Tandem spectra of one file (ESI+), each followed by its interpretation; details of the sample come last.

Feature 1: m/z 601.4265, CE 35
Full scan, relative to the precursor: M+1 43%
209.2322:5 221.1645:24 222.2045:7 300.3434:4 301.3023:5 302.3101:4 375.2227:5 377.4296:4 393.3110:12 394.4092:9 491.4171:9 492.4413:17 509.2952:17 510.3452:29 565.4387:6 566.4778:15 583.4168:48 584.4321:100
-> Tentative composition C40H57O4+. Much of the strong signal is not assigned to this ion. RT 2941 s.

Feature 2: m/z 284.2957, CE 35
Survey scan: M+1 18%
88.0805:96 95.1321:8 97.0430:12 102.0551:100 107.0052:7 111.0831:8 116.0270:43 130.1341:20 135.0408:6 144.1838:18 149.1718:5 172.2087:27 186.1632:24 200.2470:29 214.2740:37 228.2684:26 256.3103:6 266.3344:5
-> Tentative composition C18H38NO+. Much of the strong signal is not assigned to this ion. RT 2943 s.

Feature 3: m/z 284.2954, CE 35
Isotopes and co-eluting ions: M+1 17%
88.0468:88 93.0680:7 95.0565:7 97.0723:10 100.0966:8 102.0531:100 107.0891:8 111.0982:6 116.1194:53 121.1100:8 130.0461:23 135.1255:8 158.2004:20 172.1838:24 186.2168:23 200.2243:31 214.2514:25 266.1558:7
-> Tentative composition C18H38NO+. Much of the strong signal is not assigned to this ion. RT 2949 s.

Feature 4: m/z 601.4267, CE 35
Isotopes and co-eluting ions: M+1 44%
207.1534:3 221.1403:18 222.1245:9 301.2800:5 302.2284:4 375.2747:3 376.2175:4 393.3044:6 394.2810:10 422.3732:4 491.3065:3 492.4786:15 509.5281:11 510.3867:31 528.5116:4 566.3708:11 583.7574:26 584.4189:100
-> Tentative composition C40H57O4+. RT 2956 s.

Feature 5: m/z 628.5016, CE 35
221.1381:2 265.0118:1 309.2453:3 327.1320:4 371.2449:3 397.2134:2 415.2547:100[C18H39O10+] 610.1004:2 611.1302:13
-> Tentatively CCCCCCCCCCCCCCOCCOCCOCCOCCOCCOCCOCCOCCOCCO or a related isomer (C32H66O10, [M+NH4]+). RT 3227 s.
Structure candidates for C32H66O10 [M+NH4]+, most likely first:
  CCCCCCCCCCCCCCOCCOCCOCCOCCOCCOCCOCCOCCOCCO (0.60)
  something else (0.40)

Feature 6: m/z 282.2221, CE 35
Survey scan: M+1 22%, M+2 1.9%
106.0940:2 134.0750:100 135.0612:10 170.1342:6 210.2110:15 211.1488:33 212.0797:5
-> The ion is C20H28N+. This scan alone may not settle the call. Much of the strong signal is not assigned to this ion. RT 3271 s.

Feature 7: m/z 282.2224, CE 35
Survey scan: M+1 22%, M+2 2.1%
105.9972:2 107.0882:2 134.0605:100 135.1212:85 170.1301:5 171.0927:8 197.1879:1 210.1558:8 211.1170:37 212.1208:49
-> The ion is C20H28N+. This scan alone may not settle the call. Much of the strong signal is not assigned to this ion. RT 3274 s.

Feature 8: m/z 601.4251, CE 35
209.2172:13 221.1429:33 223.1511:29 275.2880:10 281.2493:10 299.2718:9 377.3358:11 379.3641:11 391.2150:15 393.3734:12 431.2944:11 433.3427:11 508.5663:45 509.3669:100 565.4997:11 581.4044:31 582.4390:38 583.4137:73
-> Tentative composition C40H57O4+. The spectrum may be mixed. RT 3285 s.

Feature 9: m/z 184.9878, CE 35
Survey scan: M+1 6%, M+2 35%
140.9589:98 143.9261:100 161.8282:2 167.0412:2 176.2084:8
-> Likely inorganic or metal-containing ion. RT 3414 s.

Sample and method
Listed for the study as a whole: Physcomitrium patens, blank sample
Mass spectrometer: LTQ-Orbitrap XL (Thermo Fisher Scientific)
Run details: treatment: 18O treatment; strain: Gransden; tissue: gametophore; organism: Physcomitrium patens
Title: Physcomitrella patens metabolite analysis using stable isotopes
